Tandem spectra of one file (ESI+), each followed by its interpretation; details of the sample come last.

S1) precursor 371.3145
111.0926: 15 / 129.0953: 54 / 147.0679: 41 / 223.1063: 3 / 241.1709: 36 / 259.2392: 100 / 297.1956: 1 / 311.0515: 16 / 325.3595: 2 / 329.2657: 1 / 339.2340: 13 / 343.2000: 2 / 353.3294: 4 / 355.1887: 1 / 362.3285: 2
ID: Ion formula probably C22H43O4+. This scan alone may not settle the call. Some main peaks are unassigned, so the spectrum may be mixed. It comes off at 696 s.

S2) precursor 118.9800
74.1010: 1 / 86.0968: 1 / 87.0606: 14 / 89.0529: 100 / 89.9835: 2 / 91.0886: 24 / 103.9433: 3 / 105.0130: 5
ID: Likely inorganic or metal-containing ion. This scan alone may not settle the call. Confidence 0.78. It comes off at 697 s.

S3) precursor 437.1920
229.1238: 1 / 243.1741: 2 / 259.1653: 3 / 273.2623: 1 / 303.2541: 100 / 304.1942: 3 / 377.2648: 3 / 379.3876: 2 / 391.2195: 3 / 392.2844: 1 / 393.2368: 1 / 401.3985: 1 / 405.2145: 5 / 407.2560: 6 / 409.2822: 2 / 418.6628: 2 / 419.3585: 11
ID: Ion formula probably C24H30NaO6+. This ion alone may not settle the call. Some main peaks are unassigned, so the spectrum may be mixed. It comes off at 694 s.

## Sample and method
Organism or sample type: Homo sapiens
Instrument: LTQ Orbitrap Velos (Thermo Scientific)
Sample: material: maternal plasma
Dataset: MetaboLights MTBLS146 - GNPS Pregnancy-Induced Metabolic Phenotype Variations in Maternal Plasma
